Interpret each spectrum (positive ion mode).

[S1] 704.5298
262.2531  14 = C18H32N+ | 280.2638  21 = C18H34NO+ | 298.2739  12 = C18H36NO2+ | 506.4582  10 = C32H60NO3+ (C6H14O7 lost) | 524.4675  59 = C32H62NO4+ (C6H12O6 lost) | 525.4703  22 | 542.4776  26 = C32H64NO5+ (C6H10O5 lost) | 575.5032  100 = C37H67O4+ (CH7NO6 lost) | 576.5071  45 | 577.5093  11
ID: Tentatively the lipid HexCer 32:1;O4 (C38H73NO10, [M+H]+). Confidence 0.68. RT 9.1 min.

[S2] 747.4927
148.9976  100 = C2H7NaO4P+ | 575.5020  45 | 576.5063  25 | 599.5043  26 = C39H67O4+ (C2H6NaO4P lost) | 601.5177  25 | 603.5319  23 | 621.4843  47 | 622.4872  21 | 745.4745  38 | 747.4931  70 = C41H73NaO8P+ precursor
ID: [M+Na]+ of C41H73O8P; a weak lead is CCC=CCC=CCC=CCCCCCC(=O)OC(COC(=O)CCCCCCCCCC=CCCCCCCCC)COP(=O)(O)OCC or something close to it. This ion alone may not settle the call. Confidence 0.51. RT 9.1 min.

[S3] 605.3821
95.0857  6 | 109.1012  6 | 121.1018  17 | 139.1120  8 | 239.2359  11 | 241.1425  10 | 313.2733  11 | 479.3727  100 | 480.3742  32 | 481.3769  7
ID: By mass alone: 139.1120 C9H15O+, 121.1018 C9H13+, 109.1012 C8H13+, 95.0857 C7H11+. RT 9.2 min.

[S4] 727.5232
148.9973  43 | 337.2715  14 | 576.5079  17 | 598.4885  38 | 599.5034  100 = C39H67O4+ (C2H9O4P lost) | 600.5051  42 | 601.5185  48 = C39H69O4+ (C2H7O4P lost) | 602.5222  20 | 724.4952  40 | 725.5002  12
ID: C41H76O8P+; most likely C41H75O8P as [M+H]+. No structure assigned. Confidence 0.84. RT 9.4 min.
Possible structures for C41H75O8P [M+H]+ (probability): CCC=CCC=CCC=CCCCCCCCC(=O)OC(COC(=O)CCCCCCCCCCCCCCCCC)COP(=O)(O)OCC (0.26) | CCCCCC=CCC=CCCCCCCCCCC(=O)OC(COC(=O)CCCCCCCC=CCCCCCC)COP(=O)(O)OCC (0.08) | other (0.66)

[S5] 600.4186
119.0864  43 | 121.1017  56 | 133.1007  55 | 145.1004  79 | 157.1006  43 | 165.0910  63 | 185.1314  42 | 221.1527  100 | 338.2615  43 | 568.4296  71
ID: By mass alone: 157.1006 C12H13+, 133.1007 C10H13+, 121.1017 C9H13+. RT 9.4 min.

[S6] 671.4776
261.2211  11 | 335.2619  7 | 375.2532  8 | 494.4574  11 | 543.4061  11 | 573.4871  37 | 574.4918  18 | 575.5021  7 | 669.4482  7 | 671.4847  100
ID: No confident match or formula. RT 9.4 min.

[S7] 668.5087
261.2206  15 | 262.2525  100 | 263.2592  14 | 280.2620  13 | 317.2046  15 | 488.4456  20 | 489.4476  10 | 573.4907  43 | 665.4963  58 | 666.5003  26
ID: Probably HexCer 32:3;O2, C38H69NO8, as [M+H]+. RT 9.5 min.

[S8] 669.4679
261.2245  2 | 317.2086  18 = C18H30NaO3+ | 318.2131  3 | 373.2350  8 = C21H34NaO4+ | 541.3850  3 = C32H54NaO5+ (C7H12O2 lost) | 573.4897  9 = C37H65O4+ (C2HNaO3 lost) | 574.4919  4 | 575.5010  2 | 667.3929  2 | 669.4702  100 = C39H66NaO7+ precursor
ID: Best ion formula, uncertain: C39H66NaO7+. Confidence 0.51. RT 9.5 min.

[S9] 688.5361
244.2270  11 = C14H30NO2+ | 264.2681  12 = C18H34N+ | 282.2787  24 = C18H36NO+ | 283.2824  4 | 490.4616  7 = C32H60NO2+ (C6H14O7 lost) | 508.4727  100 = C32H62NO3+ (C6H12O6 lost) | 509.4756  36 | 510.4789  6 | 526.4829  28 = C32H64NO4+ (C6H10O5 lost) | 527.4851  10
ID: Tentatively the lipid HexCer 32:1;O3 (C38H73NO9, [M+H]+). Confidence 0.55. RT 9.6 min.

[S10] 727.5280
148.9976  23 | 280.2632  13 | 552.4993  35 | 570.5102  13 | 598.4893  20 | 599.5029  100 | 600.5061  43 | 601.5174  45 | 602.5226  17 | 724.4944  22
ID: [M+H]+ of C41H75O8P; a weak lead is CCCCCC=CCC=CCCCCCCCC(=O)OC(COC(=O)CCCCCCCC=CCCCCCCCC)COP(=O)(O)OCC or something close to it. RT 9.7 min.

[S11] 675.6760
149.1328  7 = C11H17+ | 303.3044  12 = C22H39+ | 321.3152  24 = C22H41O+ | 322.3200  7 | 338.3413  100 = C22H44NO+ | 339.3443  31 | 551.4988  16 | 552.5078  8 | 575.5015  11 | 672.4922  6
ID: Best ion formula, uncertain: C44H87N2O2+. Confidence 0.74. RT 9.8 min.

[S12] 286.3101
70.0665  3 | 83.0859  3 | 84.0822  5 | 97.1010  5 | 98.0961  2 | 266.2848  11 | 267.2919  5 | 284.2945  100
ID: Best ion formula, uncertain: C18H40NO+. RT 9.8 min.

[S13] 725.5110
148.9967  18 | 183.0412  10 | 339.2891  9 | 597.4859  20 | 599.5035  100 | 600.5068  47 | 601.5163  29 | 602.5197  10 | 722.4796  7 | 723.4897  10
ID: C41H74O8P+; most likely C41H73O8P as [M+H]+. No structure assigned. RT 9.9 min.

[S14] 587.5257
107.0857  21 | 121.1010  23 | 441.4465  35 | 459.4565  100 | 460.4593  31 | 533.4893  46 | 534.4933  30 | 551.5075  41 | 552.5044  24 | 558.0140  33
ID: By mass alone: 121.1010 C9H13+, 107.0857 C8H11+. RT 10.0 min.

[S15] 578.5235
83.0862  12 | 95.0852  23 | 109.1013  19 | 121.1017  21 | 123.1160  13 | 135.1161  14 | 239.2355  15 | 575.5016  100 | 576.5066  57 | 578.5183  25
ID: By mass alone: 121.1017 C9H13+, 109.1013 C8H13+, 95.0852 C7H11+, 83.0862 C6H11+. RT 10.1 min.

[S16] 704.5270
95.0857  4 = C7H11+ | 183.0410  10 = C5H12O5P+ | 239.2361  8 = C16H31O+ | 263.2374  5 = C18H31O+ | 313.2745  9 = C19H37O3+ | 574.4904  5 | 575.5026  100 = C37H67O4+ (CH8NO4P lost) | 576.5065  43 | 577.5166  35 | 578.5242  12
ID: C38H75NO8P+; most likely C38H71O8P as [M+NH4]+. No structure assigned. Confidence 0.91. RT 10.2 min.
Possible structures for C38H71O8P [M+NH4]+ (probability): CCCCCC=CCC=CCCCCCCCC(=O)OC(COC(=O)CCCCCCCCCCCCCCC)COP(=O)(O)OC (0.30) | CCCCCC=CCC=CCCCCCCCC(=O)OCC(COP(=O)(O)OC)OC(=O)CCCCCCCCCCCCCCC (in silico) (0.04) | other (0.66)

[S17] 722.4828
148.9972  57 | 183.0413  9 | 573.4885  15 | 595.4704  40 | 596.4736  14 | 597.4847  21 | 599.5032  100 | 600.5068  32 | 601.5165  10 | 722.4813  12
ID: Best ion formula, uncertain: C39H71NaO8P+. The selected precursor is its M+1 isotope peak. Confidence 0.59. RT 10.2 min.

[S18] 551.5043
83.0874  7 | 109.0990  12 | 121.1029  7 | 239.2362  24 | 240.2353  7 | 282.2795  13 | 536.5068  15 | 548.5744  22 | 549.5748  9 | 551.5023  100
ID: Best ion formula, uncertain: C35H67O4+. RT 10.2 min.

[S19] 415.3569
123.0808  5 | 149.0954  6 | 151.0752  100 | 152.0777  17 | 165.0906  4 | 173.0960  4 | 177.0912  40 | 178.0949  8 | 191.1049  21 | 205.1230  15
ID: Candidate ion formulas, none certain: C28H47O2+ (49% of fragment height). If C28H47O2+: peaks explained: 205.1230 C13H17O2+, 177.0912 C11H13O2+, 173.0960 C12H13O+, 165.0906 C10H13O2+, 151.0752 C9H11O2+, 149.0954 C10H13O+, 123.0808 C8H11O+. RT 10.3 min.

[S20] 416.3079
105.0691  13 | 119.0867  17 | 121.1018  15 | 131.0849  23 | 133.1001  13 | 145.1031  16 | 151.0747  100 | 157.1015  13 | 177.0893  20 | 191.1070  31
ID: By mass alone: 157.1015 C12H13+, 131.0849 C10H11+, 121.1018 C9H13+. RT 10.4 min.

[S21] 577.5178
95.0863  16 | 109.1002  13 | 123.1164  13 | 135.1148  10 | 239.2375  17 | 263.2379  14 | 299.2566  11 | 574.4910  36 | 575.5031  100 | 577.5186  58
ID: By mass alone: 123.1164 C9H15+, 95.0863 C7H11+. RT 10.4 min.

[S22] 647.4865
135.1176  4 = C10H15+ | 335.2193  13 = C18H32NaO4+ | 336.2230  4 | 337.1063  4 | 391.2442  10 = C21H36NaO5+ | 521.4160  10 = C30H58NaO5+ (C7H10O2 lost) | 644.5322  7 | 645.4698  8 | 645.5394  3 | 647.4863  100 = C37H68NaO7+ precursor
ID: Best ion formula, uncertain: C37H68NaO7+. Confidence 0.55. RT 10.4 min.

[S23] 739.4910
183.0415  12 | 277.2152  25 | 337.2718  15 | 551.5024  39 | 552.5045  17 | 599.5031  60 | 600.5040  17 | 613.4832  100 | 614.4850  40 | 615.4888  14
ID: Not annotated. RT 10.5 min.

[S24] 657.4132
135.1171  6 = C10H15+ | 149.1317  13 = C11H17+ | 183.0409  7 = C5H12O5P+ | 195.1379  7 = C12H19O2+ | 263.2381  9 = C18H31O+ | 269.1726  6 | 337.2746  6 = C21H37O3+ | 531.4044  100 = C33H55O5+ (C2H7O4P lost) | 532.4071  36 | 533.4103  7
ID: Best ion formula, uncertain: C35H62O9P+. Confidence 0.61. RT 10.5 min.
Possible structures for C35H61O9P [M+H]+ (probability): CCCCCC=CCC=CCCCCCCCC(=O)OCC(COP(=O)(O)OCC)OC(=O)CCCCCCCC=CCC=O (in silico) (0.19) | other (0.81)

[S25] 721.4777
148.9971  51 = C2H7NaO4P+ | 261.2207  11 = C18H29O+ | 573.4893  12 = C37H65O4+ (C2H6NaO4P lost) | 595.4706  26 | 596.4729  11 | 597.4870  63 = C37H66NaO4+ (C2H5O4P lost) | 598.4899  22 | 599.5026  100 = C37H68NaO4+ (C2H3O4P lost) | 600.5070  25 | 721.4780  28 = C39H71NaO8P+ precursor
ID: C39H71NaO8P+; most likely C39H71O8P as [M+Na]+. No structure assigned. Confidence 0.87. RT 10.5 min.
Possible structures for C39H71O8P [M+Na]+ (probability): CCC=CCC=CCC=CCCCCCCCC(=O)OC(COC(=O)CCCCCCCCCCCCCCC)COP(=O)(O)OCC (0.30) | CCCCCC=CCCCCCCCC(=O)OCC(COP(=O)(O)OCC)OC(=O)CCCCCCCC=CCC=CCCCCCC (0.05) | CCC=CCC=CCC=CCCCCCCCCCC(=O)OC(COC(=O)CCCCCCCCCCCCC)COP(=O)(O)OCC (0.04) | other (0.61)

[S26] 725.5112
148.9970  21 | 183.0420  10 = C5H12O5P+ | 261.2211  9 = C18H29O+ | 339.2896  11 = C21H39O3+ | 597.4871  61 | 598.4907  26 | 599.5031  100 = C39H67O4+ (C2H7O4P lost) | 600.5063  45 | 601.5129  14 | 723.4921  13
ID: C41H74O8P+; most likely C41H73O8P as [M+H]+. No structure assigned. Confidence 0.93. RT 10.6 min.
Possible structures for C41H73O8P [M+H]+ (probability): CCCCCC=CCC=CCCCCCCCC(=O)OCC(COP(=O)(O)OCC)OC(=O)CCCCCCCC=CCC=CCCCCC (0.30) | CCC=CCC=CCC=CCCCCCCCCCC(=O)OC(COC(=O)CCCCCCCC=CCCCCCC)COP(=O)(O)OCC (0.09) | other (0.61)

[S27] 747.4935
148.9972  100 = C2H7NaO4P+ | 167.0080  9 = C2H9NaO5P+ | 465.2375  11 = C23H39NaO6P+ | 599.5026  31 | 600.5055  14 | 601.5110  9 | 621.4852  71 | 622.4877  32 | 623.4956  12 | 747.4935  99 = C41H73NaO8P+ precursor
ID: [M+Na]+ of C41H73O8P; a weak lead is CCCCCC=CCC=CCCCCCCCC(=O)OCC(COP(=O)(O)OCC)OC(=O)CCCCCCCC=CCC=CCCCCC or something close to it. Confidence 0.51. RT 10.6 min.
Possible structures for C41H73O8P [M+Na]+ (probability): CCCCCC=CCC=CCCCCCCCC(=O)OCC(COP(=O)(O)OCC)OC(=O)CCCCCCCC=CCC=CCCCCC (0.51) | CCCC=CCC=CCCCCCCCC(=O)OCC(COP(=O)(O)OCC)OC(=O)CCCCCCCCCC=CCC=CCCCCC (0.07) | CCCCC=CCC=CCCCCCCCC(=O)OCC(COP(=O)(O)OCC)OC(=O)CCCCCCCC=CCC=CCCCCCC (0.03) | other (0.39)

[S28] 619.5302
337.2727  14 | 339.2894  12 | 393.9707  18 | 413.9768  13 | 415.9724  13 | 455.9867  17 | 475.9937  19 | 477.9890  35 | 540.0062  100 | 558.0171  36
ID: Best ion formula, uncertain: C39H71O5+. Some main peaks are unassigned, so the spectrum may be mixed. RT 10.7 min.

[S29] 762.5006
164.0089  34 = C2H8NNaO4P+ | 573.4893  98 = C37H65O4+ (C4H9NNaO4P lost) | 574.4907  80 | 575.5005  72 = C35H68NaO4+ (C6H6NO4P lost) | 577.5154  27 = C35H70NaO4+ (C6H4NO4P lost) | 599.5051  23 = C39H67O4+ (C2H7NNaO4P lost) | 621.4858  34 | 635.4663  100 | 636.4688  36 | 762.4954  50
ID: Best ion formula, uncertain: C41H74NNaO8P+. This ion alone may not settle the call. Confidence 0.83. RT 10.7 min.

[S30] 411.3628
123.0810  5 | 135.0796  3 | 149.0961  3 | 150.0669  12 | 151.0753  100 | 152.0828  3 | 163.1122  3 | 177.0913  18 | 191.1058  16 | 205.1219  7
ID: Best ion formula, uncertain: C29H47O+. This ion alone may not settle the call. Some main peaks are unassigned, so the spectrum may be mixed. RT 10.9 min.

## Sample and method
Source given for the study: food metagenome
MS platform: maXis
Method: dilution 1x
Material: raw english pea
Project: GFOP - subsets - Qemistree
Tags: food, global foodomics
